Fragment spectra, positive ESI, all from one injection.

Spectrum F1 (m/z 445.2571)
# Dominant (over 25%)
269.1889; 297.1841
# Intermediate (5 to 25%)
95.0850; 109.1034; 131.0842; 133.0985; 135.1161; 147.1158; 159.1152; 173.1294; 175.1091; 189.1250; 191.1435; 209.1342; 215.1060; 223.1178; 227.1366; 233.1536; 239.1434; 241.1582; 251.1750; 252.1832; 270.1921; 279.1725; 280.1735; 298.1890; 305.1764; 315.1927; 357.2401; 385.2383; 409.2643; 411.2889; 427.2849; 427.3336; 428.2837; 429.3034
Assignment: Tentative composition C26H37O6+. A better scan would help confirm this. Confidence 0.77. tR 261 s.

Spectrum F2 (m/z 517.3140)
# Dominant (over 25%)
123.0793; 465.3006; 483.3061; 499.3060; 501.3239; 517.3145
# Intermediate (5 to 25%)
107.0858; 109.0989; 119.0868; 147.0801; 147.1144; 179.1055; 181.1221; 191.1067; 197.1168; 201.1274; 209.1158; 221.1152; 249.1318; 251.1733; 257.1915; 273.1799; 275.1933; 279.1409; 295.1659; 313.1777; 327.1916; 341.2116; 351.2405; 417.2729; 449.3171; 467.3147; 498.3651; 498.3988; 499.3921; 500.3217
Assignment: Assigned ions: 499.3060 C30H43O6+, 123.0793 C8H11O+. Tentative composition C30H45O7+. tR 262 s.

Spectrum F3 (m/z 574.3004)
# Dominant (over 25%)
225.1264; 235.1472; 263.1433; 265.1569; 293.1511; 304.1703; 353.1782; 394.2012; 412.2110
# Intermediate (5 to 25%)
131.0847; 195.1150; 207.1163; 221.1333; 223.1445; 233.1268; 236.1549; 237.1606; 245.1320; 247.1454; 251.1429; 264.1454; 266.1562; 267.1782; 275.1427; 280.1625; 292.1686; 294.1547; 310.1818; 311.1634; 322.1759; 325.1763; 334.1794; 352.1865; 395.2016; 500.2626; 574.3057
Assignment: Tentative composition C31H44NO9+. A better scan would help confirm this. Confidence 0.86. tR 264 s.

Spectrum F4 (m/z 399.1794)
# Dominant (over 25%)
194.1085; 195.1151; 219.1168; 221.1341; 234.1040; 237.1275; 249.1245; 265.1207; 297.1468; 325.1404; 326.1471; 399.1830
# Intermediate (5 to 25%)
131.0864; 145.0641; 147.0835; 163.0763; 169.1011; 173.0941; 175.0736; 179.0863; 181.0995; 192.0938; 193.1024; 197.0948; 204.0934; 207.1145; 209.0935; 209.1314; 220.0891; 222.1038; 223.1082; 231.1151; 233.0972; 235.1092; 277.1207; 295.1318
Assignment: Mass differences fit C6H10O5 to 237.1275, C6H12O6 to 219.1168. Fragment formulas: 325.1404 C20H21O4+, 297.1468 C19H21O3+, 265.1207 C18H17O2+, 237.1275 C17H17O+, 219.1168 C17H15+, 195.1151 C15H15+. Tentative composition C23H27O6+. Confidence 0.81. tR 266 s.

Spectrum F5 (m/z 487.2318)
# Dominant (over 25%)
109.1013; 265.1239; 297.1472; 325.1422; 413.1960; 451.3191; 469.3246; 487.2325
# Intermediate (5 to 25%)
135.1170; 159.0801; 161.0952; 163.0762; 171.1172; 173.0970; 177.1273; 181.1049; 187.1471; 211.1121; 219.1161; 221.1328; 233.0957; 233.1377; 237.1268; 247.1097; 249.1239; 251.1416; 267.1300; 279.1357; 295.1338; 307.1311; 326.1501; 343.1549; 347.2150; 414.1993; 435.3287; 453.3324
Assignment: Assigned ions: 413.1960 C24H29O6+, 325.1422 C20H21O4+, 297.1472 C19H21O3+. Tentative composition C27H35O8+. Confidence 0.80. tR 266 s.

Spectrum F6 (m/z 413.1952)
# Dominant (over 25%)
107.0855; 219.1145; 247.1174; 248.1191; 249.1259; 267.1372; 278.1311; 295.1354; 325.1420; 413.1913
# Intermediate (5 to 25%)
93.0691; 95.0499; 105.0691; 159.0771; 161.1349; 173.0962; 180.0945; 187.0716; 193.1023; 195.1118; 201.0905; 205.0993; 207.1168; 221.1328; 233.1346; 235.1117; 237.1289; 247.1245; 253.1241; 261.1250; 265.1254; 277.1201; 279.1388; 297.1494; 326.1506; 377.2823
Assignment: Mass differences fit C6H10O4 to 267.1372. By mass alone: 107.0855 C8H11+, 105.0691 C8H9+, 93.0691 C7H9+. tR 267 s.

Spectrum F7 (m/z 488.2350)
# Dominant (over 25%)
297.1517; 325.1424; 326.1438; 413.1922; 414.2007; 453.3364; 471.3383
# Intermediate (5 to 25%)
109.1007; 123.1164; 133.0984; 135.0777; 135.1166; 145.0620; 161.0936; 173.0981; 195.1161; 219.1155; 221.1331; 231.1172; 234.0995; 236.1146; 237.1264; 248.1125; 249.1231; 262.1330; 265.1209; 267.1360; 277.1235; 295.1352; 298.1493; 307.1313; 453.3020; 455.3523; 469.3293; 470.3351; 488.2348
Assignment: Tentative composition C27H35O8+. What was isolated is the M+1 isotope of that ion. tR 270 s.

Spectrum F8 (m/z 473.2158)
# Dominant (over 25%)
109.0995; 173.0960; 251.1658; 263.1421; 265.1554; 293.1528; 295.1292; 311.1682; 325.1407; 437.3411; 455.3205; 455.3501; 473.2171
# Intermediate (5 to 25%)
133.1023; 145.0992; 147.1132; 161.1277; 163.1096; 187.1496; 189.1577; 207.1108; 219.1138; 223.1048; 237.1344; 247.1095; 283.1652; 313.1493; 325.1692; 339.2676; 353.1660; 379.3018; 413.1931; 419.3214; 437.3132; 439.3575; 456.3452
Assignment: Mass differences fit C2H4O2 to 413.1931, C6H12O6 to 293.1528. Fragments: 413.1931 C24H29O6+, 325.1407 C20H21O4+, 293.1528 C20H21O2+, 263.1421 C19H19O+, 247.1095 C18H15O+, 173.0960 C12H13O+. Tentative composition C26H33O8+. tR 271 s.

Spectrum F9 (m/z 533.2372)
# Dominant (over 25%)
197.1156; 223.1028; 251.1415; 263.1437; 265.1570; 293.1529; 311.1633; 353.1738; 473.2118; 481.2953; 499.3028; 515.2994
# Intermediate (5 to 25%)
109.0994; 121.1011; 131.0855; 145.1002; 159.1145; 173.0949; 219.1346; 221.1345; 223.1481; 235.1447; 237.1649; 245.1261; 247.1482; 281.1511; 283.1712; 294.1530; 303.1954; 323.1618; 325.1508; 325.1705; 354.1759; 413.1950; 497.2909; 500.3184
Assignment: Mass differences fit C6H12O6 to 353.1738. Fragment formulas: 293.1529 C20H21O2+, 197.1156 C11H17O3+. Tentative composition C28H37O10+. Confidence 0.81. tR 271 s.

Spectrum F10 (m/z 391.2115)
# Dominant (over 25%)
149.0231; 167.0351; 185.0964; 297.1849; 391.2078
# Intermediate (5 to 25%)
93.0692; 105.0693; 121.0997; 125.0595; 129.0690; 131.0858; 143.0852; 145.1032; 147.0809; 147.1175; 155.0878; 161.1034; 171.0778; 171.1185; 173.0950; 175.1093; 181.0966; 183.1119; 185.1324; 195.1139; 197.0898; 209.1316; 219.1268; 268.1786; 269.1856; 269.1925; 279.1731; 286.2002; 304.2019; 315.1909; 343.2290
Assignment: Peaks explained: 297.1849 C20H25O2+, 185.1324 C14H17+, 173.0950 C12H13O+, 149.0231 C8H5O3+, 131.0858 C10H11+, 105.0693 C8H9+. Tentative composition C22H31O6+. Confidence 0.78. tR 276 s.

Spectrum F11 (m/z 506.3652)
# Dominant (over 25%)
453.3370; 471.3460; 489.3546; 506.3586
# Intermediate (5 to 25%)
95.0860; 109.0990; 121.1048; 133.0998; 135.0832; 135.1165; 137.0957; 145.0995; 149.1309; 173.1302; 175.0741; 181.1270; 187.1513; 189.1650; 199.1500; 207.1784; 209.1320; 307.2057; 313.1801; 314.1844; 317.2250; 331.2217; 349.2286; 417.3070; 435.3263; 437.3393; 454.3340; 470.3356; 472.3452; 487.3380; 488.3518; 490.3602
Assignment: Mass differences fit H2O to 488.3518. By mass alone: 137.0957 C9H13O+, 135.1165 C10H15+, 95.0860 C7H11+. tR 279 s.

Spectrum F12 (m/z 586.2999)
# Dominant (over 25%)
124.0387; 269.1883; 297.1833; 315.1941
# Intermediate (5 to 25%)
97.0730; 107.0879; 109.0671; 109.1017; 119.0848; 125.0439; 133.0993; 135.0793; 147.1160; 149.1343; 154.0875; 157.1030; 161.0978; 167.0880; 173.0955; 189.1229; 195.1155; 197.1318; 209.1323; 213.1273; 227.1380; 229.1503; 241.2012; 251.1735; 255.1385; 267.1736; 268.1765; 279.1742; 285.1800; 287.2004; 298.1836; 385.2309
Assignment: Fragment formulas: 315.1941 C20H27O3+, 297.1833 C20H25O2+, 269.1883 C19H25O+, 124.0387 C6H6NO2+. Tentative composition C32H44NO9+. Confidence 0.54. tR 279 s.

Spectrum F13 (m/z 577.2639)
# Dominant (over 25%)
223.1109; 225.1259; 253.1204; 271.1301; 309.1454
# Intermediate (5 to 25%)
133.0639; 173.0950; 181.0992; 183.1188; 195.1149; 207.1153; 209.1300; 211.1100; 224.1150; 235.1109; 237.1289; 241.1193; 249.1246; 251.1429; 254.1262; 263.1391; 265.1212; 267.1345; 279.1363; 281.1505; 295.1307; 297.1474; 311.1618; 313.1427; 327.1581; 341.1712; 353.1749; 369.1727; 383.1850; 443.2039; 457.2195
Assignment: Fragment formulas: 309.1454 C20H21O3+, 253.1204 C17H17O2+, 223.1109 C16H15O+. Tentative composition C30H41O11+. Confidence 0.84. tR 280 s.

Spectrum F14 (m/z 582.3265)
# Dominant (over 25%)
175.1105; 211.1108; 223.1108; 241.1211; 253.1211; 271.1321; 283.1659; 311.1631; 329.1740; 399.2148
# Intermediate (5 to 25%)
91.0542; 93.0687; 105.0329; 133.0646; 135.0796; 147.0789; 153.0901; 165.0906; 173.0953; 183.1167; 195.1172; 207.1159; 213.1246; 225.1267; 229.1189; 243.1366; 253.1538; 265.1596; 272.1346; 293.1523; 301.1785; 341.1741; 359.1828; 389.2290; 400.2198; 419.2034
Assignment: Fragment formulas: 311.1631 C20H23O3+, 271.1321 C17H19O3+, 253.1211 C17H17O2+, 241.1211 C16H17O2+, 211.1108 C15H15O+, 175.1105 C12H15O+. Tentative composition C30H48NO10+. Confidence 0.69. tR 283 s.

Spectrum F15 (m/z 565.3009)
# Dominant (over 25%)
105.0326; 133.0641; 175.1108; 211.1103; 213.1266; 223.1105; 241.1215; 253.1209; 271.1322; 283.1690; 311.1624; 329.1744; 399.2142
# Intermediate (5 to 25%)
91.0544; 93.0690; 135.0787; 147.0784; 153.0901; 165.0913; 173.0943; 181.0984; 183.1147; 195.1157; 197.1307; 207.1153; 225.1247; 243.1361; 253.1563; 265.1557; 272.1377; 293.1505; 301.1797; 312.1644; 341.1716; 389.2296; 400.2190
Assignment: Peaks explained: 399.2142 C24H31O5+, 311.1624 C20H23O3+, 271.1322 C17H19O3+, 253.1209 C17H17O2+, 175.1108 C12H15O+, 105.0326 C7H5O+. Likely formula C30H44O10 ([M+H]+, ion C30H45O10+). Confidence 0.79. tR 284 s.

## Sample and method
Organism: Euphorbia myrsinites
Mass spectrometer: Maxis II q-TOF
Preparation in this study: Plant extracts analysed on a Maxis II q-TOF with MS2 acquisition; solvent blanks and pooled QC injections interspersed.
Data set: Various plant parts
